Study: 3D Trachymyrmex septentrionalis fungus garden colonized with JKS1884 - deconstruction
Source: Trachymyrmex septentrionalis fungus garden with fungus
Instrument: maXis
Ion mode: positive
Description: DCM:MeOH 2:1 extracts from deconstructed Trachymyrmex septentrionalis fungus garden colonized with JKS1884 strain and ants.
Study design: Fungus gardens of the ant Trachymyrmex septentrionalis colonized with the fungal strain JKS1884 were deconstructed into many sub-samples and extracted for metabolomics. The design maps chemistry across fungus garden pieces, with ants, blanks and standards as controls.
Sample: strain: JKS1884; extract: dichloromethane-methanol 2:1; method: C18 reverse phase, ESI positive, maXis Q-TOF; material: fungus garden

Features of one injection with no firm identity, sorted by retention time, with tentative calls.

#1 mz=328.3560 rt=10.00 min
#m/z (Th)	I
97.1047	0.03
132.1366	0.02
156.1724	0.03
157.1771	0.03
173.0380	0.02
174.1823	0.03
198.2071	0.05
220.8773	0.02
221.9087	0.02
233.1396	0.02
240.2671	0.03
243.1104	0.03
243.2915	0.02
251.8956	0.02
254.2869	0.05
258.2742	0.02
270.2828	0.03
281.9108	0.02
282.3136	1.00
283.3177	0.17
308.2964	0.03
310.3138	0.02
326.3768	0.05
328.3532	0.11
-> The ion is C21H46NO+. This scan alone may not settle the call.

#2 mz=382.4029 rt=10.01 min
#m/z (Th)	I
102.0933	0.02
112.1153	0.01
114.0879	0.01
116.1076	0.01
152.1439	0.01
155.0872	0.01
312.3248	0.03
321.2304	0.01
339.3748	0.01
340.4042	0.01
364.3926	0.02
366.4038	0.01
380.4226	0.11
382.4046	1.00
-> Neutral losses: H2O to 364.3926. Low-mass fragments fit 152.1439 C10H18N+, 116.1076 C6H14NO+. No confident formula. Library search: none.

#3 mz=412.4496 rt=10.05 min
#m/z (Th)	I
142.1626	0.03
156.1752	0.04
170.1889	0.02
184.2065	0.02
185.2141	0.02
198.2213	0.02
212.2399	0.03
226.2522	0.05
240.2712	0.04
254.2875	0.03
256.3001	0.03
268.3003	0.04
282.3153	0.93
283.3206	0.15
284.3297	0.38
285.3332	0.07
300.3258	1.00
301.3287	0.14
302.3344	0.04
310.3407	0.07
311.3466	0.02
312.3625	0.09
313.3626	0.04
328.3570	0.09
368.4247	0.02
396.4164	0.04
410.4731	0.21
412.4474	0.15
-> C27H58NO+; most likely C27H58NO as [M]+. No structure assigned. Likely class: Organonitrogen compounds. This scan alone may not settle the call. Estimated probability 0.78.
Assigned peaks: 412.4474 = C27H58NO+ precursor; 328.3570 = C21H46NO+ (loss of C6H12); 312.3625 = C21H46N+; 300.3258 = C19H42NO+; 282.3153 = C19H40N+; 226.2522 = C15H32N+; 156.1752 = C10H22N+

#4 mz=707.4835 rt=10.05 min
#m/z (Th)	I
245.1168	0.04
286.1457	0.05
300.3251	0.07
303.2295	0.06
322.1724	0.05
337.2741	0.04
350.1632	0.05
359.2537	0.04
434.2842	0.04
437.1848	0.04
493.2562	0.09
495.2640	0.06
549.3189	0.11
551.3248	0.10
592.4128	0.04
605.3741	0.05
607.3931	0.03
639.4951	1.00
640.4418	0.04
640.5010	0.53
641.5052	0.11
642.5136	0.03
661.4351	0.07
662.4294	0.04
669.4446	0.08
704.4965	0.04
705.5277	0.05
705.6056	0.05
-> Ion formula probably C42H68NaO7+. This ion alone may not settle the call. Estimated probability 0.78.
Assigned peaks: 549.3189 = C32H46NaO6+; 493.2562 = C28H38NaO6+; 303.2295 = C18H32NaO2+

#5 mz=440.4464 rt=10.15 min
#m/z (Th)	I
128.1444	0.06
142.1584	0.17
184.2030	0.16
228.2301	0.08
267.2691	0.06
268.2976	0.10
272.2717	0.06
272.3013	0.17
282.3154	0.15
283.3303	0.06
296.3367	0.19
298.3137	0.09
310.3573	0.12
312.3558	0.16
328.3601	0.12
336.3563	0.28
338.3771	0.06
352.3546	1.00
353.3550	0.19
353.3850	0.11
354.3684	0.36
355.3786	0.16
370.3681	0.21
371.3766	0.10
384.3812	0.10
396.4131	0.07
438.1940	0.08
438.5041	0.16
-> Ion formula probably C28H58NO2+. This scan alone may not settle the call.

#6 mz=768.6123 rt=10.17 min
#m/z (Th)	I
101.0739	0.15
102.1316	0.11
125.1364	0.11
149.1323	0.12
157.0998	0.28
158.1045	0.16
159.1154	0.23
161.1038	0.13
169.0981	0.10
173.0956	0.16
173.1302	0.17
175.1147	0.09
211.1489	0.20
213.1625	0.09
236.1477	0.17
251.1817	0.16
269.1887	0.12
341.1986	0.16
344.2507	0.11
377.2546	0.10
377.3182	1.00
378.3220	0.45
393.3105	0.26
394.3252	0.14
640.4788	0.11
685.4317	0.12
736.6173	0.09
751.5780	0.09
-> Ion formula probably C48H82NO6+.

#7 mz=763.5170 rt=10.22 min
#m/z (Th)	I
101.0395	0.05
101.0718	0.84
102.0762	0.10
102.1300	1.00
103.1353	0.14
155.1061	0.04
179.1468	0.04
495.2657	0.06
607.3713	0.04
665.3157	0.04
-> Low-mass fragments fit 101.0718 C4H9N2O+, 101.0395 C8H5+. No confident formula. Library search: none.

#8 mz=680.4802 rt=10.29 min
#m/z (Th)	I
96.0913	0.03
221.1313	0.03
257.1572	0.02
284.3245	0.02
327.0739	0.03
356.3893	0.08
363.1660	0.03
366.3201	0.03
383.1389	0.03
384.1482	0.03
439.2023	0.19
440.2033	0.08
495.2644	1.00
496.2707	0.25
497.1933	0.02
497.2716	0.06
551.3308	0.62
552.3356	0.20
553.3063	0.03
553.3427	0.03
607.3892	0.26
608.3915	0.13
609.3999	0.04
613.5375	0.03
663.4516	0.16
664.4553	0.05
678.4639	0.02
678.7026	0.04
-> [M+NH4]+ of C42H63O4P, probably Tris(2,4-di-tert-butylphenyl)phosphate, CC(C)(C)c1ccc(OP(=O)(Oc2ccc(C(C)(C)C)cc2C(C)(C)C)Oc2ccc(C(C)(C)C)cc2C(C)(C)C)c(C(C)(C)C)c1. Likely class: Organic phosphoric acids and derivatives. Estimated probability 0.79.
Assigned peaks: 663.4516 = C42H64O4P+ (loss of NH3); 607.3892 = C38H56O4P+ (loss of C4H11N); 551.3308 = C34H48O4P+; 495.2644 = C30H40O4P+; 439.2023 = C26H32O4P+; 356.3893 = C23H50NO+
Chance of each structure for C42H63O4P [M+NH4]+: Tris(2,4-di-tert-butylphenyl)phosphate, CC(C)(C)c1ccc(OP(=O)(Oc2ccc(C(C)(C)C)cc2C(C)(C)C)Oc2ccc(C(C)(C)C)cc2C(C)(C)C)c(C(C)(C)C)c1 0.79; something else 0.21

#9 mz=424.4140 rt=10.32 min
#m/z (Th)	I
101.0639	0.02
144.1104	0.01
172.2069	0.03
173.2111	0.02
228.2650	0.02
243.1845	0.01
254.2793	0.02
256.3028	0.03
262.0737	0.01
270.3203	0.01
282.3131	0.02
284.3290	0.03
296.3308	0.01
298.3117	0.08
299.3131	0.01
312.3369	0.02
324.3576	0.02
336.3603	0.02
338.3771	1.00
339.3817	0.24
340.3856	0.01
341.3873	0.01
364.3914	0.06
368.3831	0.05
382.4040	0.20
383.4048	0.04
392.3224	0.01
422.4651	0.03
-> Ion formula probably C27H54NO2+. This scan alone may not settle the call. Estimated probability 0.70.
Assigned peaks: 382.4040 = C25H52NO+ (loss of C2H2O); 338.3771 = C23H48N+ (loss of C4H6O2); 298.3117 = C19H40NO+

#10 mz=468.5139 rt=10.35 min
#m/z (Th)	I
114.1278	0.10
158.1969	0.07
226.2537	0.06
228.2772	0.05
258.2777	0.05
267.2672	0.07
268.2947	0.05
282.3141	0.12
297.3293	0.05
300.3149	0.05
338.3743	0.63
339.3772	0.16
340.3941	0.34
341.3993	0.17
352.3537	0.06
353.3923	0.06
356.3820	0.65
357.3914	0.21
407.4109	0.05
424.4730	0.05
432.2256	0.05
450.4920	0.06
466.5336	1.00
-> Ion formula probably C31H66NO+. Some main peaks are unassigned, so the spectrum may be mixed.

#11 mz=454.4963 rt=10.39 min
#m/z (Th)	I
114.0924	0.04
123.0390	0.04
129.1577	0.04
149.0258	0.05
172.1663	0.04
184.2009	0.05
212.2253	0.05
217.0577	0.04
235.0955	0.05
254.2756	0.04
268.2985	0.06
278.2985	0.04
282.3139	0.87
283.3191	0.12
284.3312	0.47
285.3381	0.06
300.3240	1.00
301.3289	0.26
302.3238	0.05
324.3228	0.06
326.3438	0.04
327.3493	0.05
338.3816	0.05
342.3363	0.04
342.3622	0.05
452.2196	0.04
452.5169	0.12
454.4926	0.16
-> Ion formula probably C30H64NO+. This scan alone may not settle the call.

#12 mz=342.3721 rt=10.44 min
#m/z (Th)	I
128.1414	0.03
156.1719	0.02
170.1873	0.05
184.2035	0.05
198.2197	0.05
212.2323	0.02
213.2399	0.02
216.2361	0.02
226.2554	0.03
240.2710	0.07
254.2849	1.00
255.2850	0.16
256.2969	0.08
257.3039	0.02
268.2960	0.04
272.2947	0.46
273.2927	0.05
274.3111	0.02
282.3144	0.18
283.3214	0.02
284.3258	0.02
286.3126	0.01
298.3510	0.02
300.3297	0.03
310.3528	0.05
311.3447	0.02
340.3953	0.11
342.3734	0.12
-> Ranked ion formulas (unconfirmed): C22H48NO+, score 0.18. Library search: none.

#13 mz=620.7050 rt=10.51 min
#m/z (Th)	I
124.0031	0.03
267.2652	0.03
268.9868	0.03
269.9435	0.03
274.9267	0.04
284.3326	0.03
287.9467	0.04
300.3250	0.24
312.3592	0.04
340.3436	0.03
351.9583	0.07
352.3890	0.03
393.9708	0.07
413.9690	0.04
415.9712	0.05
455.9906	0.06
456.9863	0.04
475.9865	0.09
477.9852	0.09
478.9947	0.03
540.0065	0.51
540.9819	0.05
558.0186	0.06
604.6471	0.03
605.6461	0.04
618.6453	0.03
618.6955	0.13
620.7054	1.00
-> Likely inorganic or metal-containing ion. This scan alone may not settle the call. Estimated probability 0.78.

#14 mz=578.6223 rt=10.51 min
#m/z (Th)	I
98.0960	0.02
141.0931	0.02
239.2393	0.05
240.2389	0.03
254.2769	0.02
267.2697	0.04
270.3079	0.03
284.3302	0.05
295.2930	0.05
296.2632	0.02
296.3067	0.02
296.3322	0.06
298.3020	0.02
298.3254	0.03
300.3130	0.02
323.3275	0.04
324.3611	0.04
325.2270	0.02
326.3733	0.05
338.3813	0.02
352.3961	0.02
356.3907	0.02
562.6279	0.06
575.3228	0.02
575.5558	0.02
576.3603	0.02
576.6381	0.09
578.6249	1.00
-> Ion formula probably C39H80NO+.

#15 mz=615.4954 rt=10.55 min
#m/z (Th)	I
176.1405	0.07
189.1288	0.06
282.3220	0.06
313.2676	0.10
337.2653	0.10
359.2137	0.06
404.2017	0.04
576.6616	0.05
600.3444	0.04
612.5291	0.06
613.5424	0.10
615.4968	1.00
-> Ion formula probably C39H67O5+. This scan alone may not settle the call.

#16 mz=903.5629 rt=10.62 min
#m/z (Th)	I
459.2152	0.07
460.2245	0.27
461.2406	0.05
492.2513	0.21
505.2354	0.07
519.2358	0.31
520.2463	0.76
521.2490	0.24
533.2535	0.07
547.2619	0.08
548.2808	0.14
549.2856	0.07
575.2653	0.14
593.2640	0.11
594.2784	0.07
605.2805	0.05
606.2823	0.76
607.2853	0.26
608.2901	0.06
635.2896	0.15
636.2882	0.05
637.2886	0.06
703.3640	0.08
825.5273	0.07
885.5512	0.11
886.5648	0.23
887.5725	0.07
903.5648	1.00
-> Ion formula probably C55H75N4O7+. This spectrum alone may not be enough to confirm it. Estimated probability 0.63.
Assigned peaks: 903.5648 = C55H75N4O7+ precursor; 886.5648 = C55H74N4O6+•; 885.5512 = C55H73N4O6+ (loss of H2O); 703.3640 = C45H51O7+; 637.2886 = C38H41N2O7+; 635.2896 = C37H39N4O6+; 606.2823 = C36H38N4O5+•; 593.2640 = C36H37N2O6+; 575.2653 = C35H35N4O4+; 548.2808 = C36H38NO4+; 547.2619 = C35H35N2O4+; 519.2358 = C31H35O7+; 492.2513 = C28H34N3O5+; 461.2406 = C23H33N4O6+; 460.2245 = C27H30N3O4+

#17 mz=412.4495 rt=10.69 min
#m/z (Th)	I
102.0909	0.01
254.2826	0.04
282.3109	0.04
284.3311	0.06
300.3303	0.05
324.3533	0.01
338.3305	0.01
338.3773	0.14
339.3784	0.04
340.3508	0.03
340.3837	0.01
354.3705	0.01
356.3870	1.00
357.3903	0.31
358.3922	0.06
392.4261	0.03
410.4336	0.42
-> Ion formula probably C27H58NO+. This scan alone may not settle the call.

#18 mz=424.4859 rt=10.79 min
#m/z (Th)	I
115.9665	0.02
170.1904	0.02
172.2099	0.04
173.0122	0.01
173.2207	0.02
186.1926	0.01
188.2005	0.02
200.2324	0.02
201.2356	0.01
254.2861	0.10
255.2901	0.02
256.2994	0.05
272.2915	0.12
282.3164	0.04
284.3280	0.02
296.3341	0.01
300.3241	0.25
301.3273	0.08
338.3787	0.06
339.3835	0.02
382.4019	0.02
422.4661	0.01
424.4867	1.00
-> Ion formula probably C29H62N+. This scan alone may not settle the call.

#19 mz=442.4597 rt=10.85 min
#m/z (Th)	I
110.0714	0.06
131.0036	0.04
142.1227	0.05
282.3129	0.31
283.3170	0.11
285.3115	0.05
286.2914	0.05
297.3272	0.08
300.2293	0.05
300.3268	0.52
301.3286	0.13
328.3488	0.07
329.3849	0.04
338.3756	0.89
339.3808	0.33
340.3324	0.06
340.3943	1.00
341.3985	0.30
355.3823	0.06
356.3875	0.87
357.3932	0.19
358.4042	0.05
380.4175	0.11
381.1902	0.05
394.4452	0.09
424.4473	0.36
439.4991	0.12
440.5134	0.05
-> Ion formula probably C28H60NO2+. This scan alone may not settle the call.
